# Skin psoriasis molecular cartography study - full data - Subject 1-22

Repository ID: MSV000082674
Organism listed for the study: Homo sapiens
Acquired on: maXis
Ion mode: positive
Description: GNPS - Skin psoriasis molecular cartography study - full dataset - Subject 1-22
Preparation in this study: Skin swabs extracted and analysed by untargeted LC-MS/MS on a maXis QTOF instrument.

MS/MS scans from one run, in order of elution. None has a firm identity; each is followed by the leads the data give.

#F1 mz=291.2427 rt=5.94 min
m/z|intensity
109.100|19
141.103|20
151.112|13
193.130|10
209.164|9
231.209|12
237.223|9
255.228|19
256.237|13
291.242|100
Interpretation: Ion formula C18H31N2O+; adduct and structure open. A better scan would help confirm this.

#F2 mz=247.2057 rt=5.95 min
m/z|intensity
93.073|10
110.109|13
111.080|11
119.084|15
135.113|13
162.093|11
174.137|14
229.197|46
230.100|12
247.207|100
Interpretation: Ion formula C17H27O+; adduct and structure open.

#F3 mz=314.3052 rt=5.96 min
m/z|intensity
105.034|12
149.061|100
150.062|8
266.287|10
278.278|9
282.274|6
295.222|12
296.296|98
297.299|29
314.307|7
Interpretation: Ion formula C19H40NO2+; adduct and structure open. A better scan would help confirm this.

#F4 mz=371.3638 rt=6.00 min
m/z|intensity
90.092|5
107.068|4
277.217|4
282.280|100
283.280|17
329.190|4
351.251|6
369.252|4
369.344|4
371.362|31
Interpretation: Likely formula C22H47N2O2 ([M]+, ion C22H47N2O2+). A better scan would help confirm this. Estimated probability 0.79.
Possible structures for C22H47N2O2 [M]+ (probability): CCCCCCCCCCCCCCC(=O)NCCC[N+](C)(C)CCO, p=19%; CCCCCCCCCCCCCCCC(=O)NCC[N+](C)(C)CCO (in silico), p=12%; other, p=69%
Peak formulas, by exact mass: 90.092: C4H12NO+; 282.280: C18H36NO+ loss of C4H11NO; 371.362: C22H47N2O2+ precursor

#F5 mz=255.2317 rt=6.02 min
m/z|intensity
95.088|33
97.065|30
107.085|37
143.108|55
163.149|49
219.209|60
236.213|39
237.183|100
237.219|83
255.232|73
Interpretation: Ion formula C16H31O2+; adduct and structure open.

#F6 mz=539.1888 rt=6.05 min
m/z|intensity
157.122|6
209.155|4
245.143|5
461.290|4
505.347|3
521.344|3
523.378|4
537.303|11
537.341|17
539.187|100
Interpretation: Tentative composition C27H32NaO10+.

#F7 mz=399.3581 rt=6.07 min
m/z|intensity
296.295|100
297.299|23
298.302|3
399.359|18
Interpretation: Likely pendecamaine, CCCCCCCCCCCCCCCC(=O)NCCC[N+](C)(C)CC(=O)[O-] or a close isomer (C23H46N2O3, [M+H]+). Estimated probability 0.80.
Possible structures for C23H46N2O3 [M+H]+ (probability): pendecamaine, CCCCCCCCCCCCCCCC(=O)NCCC[N+](C)(C)CC(=O)[O-], p=80%; other, p=20%
Peak formulas, by exact mass: 296.295: C19H38NO+; 399.359: C23H47N2O3+ precursor

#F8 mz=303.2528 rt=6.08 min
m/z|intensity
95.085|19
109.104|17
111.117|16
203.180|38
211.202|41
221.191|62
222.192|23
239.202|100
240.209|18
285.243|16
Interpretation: Tentatively the lipid MG 14:0 (C17H34O4, [M+H]+). Estimated probability 0.55.
Peak formulas, by exact mass: 95.085: C7H11+; 111.117: C8H15+; 203.180: C15H23+; 221.191: C15H25O+ loss of C2H10O3; 239.202: C15H27O2+ loss of C2H8O2; 285.243: C17H33O3+ loss of H2O

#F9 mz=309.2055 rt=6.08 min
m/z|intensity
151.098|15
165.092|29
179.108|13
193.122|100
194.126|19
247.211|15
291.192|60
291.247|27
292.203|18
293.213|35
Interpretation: Tentative composition C18H29O4+.

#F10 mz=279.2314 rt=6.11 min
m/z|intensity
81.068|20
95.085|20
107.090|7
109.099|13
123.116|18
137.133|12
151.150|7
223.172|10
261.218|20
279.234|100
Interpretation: Ion formula C18H31O2+; adduct and structure open. A better scan would help confirm this.

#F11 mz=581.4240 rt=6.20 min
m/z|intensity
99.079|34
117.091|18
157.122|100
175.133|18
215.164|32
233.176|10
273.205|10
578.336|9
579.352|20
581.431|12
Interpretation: Likely formula C30H60O10 ([M+H]+, ion C30H61O10+). Estimated probability 0.82.
Possible structures (probability): C=CCOCC(C)OCC(C)OCC(C)OCC(C)OCC(C)OCC(C)OCC(C)OCC(C)OCC(C)O as [M+H]+ (in silico), p=13%; C=CCOC(C)COC(C)COC(C)COC(C)COC(C)COC(C)COC(C)COC(C)COC(C)CO as [M+H]+ (in silico), p=4%; PPG (10), CC(O)COC(C)COC(C)COC(C)COC(C)COC(C)COC(C)COC(C)COC(C)COC(C)CO as [M+H-H2O]+, p=3%; other, p=80%
Peak formulas, by exact mass: 99.079: C6H11O+; 117.091: C6H13O2+; 157.122: C9H17O2+; 175.133: C9H19O3+; 215.164: C12H23O3+; 233.176: C12H25O4+; 273.205: C15H29O4+; 581.431: C30H61O10+ precursor

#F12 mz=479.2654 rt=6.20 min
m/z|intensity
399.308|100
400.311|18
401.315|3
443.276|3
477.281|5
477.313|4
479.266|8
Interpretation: Likely CCCCCCCCCCCCCOCCOCCOCCOCCOS(=O)(=O)O or a close isomer (C21H44O8S, [M+Na]+). Estimated probability 0.74.
Possible structures for C21H44O8S [M+Na]+ (probability): CCCCCCCCCCCCCOCCOCCOCCOCCOS(=O)(=O)O, p=74%; other, p=26%
Peak formulas, by exact mass: 399.308: C21H44NaO5+ loss of SO3; 479.266: C21H44NaO8S+ precursor

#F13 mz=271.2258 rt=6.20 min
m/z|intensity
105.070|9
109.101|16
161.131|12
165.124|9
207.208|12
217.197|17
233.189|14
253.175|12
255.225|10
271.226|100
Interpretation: Tentative composition C16H31O3+.

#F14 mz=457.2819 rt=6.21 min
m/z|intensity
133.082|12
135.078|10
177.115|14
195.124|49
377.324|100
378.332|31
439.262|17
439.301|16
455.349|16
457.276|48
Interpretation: Tentative composition C21H45O8S+.

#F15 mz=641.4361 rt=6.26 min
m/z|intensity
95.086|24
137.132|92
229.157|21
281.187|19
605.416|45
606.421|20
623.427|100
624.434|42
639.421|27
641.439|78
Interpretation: Tentative composition C37H62NaO7+. Estimated probability 0.51.
Peak formulas, by exact mass: 95.086: C7H11+; 137.132: C10H17+; 281.187: C18H26NaO+; 623.427: C37H60NaO6+ loss of H2O; 624.434: C37H61NaO6+•; 641.439: C37H62NaO7+ precursor

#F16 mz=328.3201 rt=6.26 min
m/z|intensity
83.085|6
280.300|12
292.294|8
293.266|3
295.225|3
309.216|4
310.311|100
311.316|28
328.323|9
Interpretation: Likely formula C20H41NO2 ([M+H]+, ion C20H42NO2+). Estimated probability 0.83.
Possible structures for C20H41NO2 [M+H]+ (probability): N,N-Dimethylsphingosine, CCCCCCCCCCCCCC=CC(O)C(CO)N(C)C, p=10%; 2-(methylamino)nonadec-4-ene-1,3-diol, CCCCCCCCCCCCCCC=CC(O)C(CO)NC, p=4%; other, p=86%
Peak formulas, by exact mass: 83.085: C6H11+; 280.300: C19H38N+ loss of CH4O2; 310.311: C20H40NO+ loss of H2O; 328.323: C20H42NO2+ precursor

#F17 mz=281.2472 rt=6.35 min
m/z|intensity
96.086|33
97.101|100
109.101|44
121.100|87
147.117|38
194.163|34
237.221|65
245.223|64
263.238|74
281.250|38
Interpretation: Ion formula C18H33O2+; adduct and structure open.

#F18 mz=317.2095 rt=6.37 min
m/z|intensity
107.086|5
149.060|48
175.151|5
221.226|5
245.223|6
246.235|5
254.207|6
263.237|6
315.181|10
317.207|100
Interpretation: Formula candidates: C20H29O3+ 0.12. Fragments with one fitting formula: 107.086 C8H11+.

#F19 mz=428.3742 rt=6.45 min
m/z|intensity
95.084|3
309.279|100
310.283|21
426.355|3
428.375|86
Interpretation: Tentative composition C25H50NO4+. A better scan would help confirm this. Estimated probability 0.86.
Peak formulas, by exact mass: 309.279: C20H37O2+; 428.375: C25H50NO4+ precursor

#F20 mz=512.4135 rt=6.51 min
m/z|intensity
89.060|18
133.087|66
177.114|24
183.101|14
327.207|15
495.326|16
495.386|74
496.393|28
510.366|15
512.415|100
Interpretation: Ion formula C26H58NO8+; adduct and structure open. Class: Organooxygen compounds. A better scan would help confirm this. Estimated probability 0.94.
Peak formulas, by exact mass: 89.060: C4H9O2+; 133.087: C6H13O3+; 177.114: C11H15NO+•; 183.101: C10H15O3+; 495.386: C26H55O8+ loss of NH3; 512.415: C26H58NO8+ precursor

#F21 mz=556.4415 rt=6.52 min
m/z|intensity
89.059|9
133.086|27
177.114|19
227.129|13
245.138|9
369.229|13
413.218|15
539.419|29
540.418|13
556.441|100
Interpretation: Tentative composition C28H62NO9+.

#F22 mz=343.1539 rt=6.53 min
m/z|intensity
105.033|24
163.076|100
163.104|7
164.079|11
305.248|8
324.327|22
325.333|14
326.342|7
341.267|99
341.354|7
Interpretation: Tentatively Di(propylene glycol) dibenzoate, CC(COCC(C)OC(=O)c1ccccc1)OC(=O)c1ccccc1 (C20H22O5, [M+H]+).

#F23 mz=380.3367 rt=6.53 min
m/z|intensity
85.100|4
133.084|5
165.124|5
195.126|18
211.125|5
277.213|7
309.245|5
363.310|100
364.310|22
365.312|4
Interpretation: Likely 3,6,9,12-Tetraoxatetracosan-1-ol, CCCCCCCCCCCCOCCOCCOCCOCCO or a close isomer (C20H42O5, [M+NH4]+). Estimated probability 0.83.
Possible structures for C20H42O5 [M+NH4]+ (probability): 3,6,9,12-Tetraoxatetracosan-1-ol, CCCCCCCCCCCCOCCOCCOCCOCCO, p=83%; other, p=17%
Peak formulas, by exact mass: 363.310: C20H43O5+ loss of NH3

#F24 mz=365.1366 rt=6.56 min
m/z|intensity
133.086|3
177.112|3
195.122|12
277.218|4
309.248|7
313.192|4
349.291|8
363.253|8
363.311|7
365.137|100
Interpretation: Ion formula C20H22NaO5+; adduct and structure open. Another ion of the same compound would help confirm this.

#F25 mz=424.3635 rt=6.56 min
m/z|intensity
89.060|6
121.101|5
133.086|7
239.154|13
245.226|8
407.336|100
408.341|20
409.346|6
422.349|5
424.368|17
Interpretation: [M+NH4]+ of C22H46O6; a weak lead is Laureth-5, CCCCCCCCCCCCOCCOCCOCCOCCOCCO or something close to it. Estimated probability 0.53.
Possible structures for C22H46O6 [M+NH4]+ (probability): Laureth-5, CCCCCCCCCCCCOCCOCCOCCOCCOCCO, p=53%; other, p=47%
Peak formulas, by exact mass: 121.101: C9H13+; 407.336: C22H47O6+ loss of NH3; 424.368: C22H50NO6+ precursor

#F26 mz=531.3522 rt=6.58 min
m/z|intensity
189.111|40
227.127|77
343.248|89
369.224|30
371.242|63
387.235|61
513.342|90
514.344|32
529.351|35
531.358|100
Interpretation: Precursor loses H2O to 513.342.

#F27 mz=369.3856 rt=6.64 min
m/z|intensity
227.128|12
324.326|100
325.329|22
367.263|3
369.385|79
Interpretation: Likely Stearamidopropyl dimethylamine, CCCCCCCCCCCCCCCCCC(=O)NCCCN(C)C or a close isomer (C23H48N2O, [M+H]+). A better scan would help confirm this. Estimated probability 0.75.
Possible structures for C23H48N2O [M+H]+ (probability): Stearamidopropyl dimethylamine, CCCCCCCCCCCCCCCCCC(=O)NCCCN(C)C, p=75%; other, p=25%
Peak formulas, by exact mass: 324.326: C21H42NO+ loss of C2H7N; 369.385: C23H49N2O+ precursor

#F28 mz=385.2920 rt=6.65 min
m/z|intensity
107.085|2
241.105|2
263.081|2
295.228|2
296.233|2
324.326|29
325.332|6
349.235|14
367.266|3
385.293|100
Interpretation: Tentative composition C20H42NaO5+. Another ion of the same compound would help confirm this.

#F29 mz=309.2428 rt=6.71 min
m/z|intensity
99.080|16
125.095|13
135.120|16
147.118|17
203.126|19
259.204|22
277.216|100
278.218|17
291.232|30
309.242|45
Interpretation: Likely formula C19H32O3 ([M+H]+, ion C19H33O3+). Estimated probability 0.75.
Peak formulas, by exact mass: 99.080: C6H11O+; 259.204: C18H27O+ loss of CH6O2; 277.216: C18H29O2+ loss of CH4O; 291.232: C19H31O2+ loss of H2O; 309.242: C19H33O3+ precursor

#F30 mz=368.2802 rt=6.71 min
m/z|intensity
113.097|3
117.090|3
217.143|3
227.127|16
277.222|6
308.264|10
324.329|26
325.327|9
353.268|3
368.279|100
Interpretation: Tentative composition C21H38NO4+. Another ion of the same compound would help confirm this.

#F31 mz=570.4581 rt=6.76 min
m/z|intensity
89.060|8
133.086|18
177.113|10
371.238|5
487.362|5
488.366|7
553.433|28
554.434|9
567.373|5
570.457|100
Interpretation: Likely formula C29H60O9 ([M+NH4]+, ion C29H64NO9+). Class: Organooxygen compounds. A better scan would help confirm this. Estimated probability 0.90.
Possible structures for C29H60O9 [M+NH4]+ (probability): CCCCCCCCCCCCCOCCOCCOCCOCCOCCOCCOCCOCCO, p=27%; CC(C)CCCCCCCCCCOCCOCCOCCOCCOCCOCCOCCOCCO, p=6%; other, p=67%
Peak formulas, by exact mass: 89.060: C4H9O2+; 133.086: C6H13O3+; 177.113: C8H17O4+; 553.433: C29H61O9+ loss of NH3; 570.457: C29H64NO9+ precursor

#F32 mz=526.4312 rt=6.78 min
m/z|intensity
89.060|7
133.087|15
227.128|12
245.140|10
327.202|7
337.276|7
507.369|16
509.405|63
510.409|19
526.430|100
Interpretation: Likely formula C27H56O8 ([M+NH4]+, ion C27H60NO8+). Estimated probability 0.85.
Possible structures for C27H56O8 [M+NH4]+ (probability): CCCCCCCCCCCCCOCCOCCOCCOCCOCCOCCOCCO, p=22%; CC(C)CCCCCCCCCCOCCOCCOCCOCCOCCOCCOCCO, p=16%; other, p=62%
Peak formulas, by exact mass: 227.128: C12H19O4+; 245.140: C12H21O5+; 327.202: C14H31O8+; 509.405: C27H57O8+ loss of NH3; 526.430: C27H60NO8+ precursor

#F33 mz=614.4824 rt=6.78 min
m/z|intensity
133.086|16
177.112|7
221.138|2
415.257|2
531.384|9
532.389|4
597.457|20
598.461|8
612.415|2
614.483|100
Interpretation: Tentative composition C31H68NO10+. Estimated probability 0.58.
Possible structures for C31H64O10 [M+NH4]+ (probability): CCCCCCCCCCCCCOCCOCCOCCOCCOCCOCCOCCOCCOCCO, p=18%; CC(C)CCCCCCCCCCOCCOCCOCCOCCOCCOCCOCCOCCOCCO, p=5%; other, p=77%
Peak formulas, by exact mass: 133.086: C6H13O3+; 177.112: C8H17O4+; 221.138: C10H21O5+; 415.257: C18H39O10+; 597.457: C31H65O10+ loss of NH3; 614.483: C31H68NO10+ precursor

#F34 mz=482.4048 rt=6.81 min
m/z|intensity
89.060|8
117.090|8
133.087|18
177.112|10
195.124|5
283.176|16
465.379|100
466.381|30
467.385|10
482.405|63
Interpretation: Likely formula C25H52O7 ([M+NH4]+, ion C25H56NO7+). Estimated probability 0.88.
Possible structures for C25H52O7 [M+NH4]+ (probability): CCCCCCCCCCCCCOCCOCCOCCOCCOCCOCCO, p=33%; CC(C)CCCCCCCCCCOCCOCCOCCOCCOCCOCCO, p=15%; other, p=52%
Peak formulas, by exact mass: 117.090: C6H13O2+; 195.124: C8H19O5+; 283.176: C12H27O7+; 465.379: C25H53O7+ loss of NH3; 482.405: C25H56NO7+ precursor
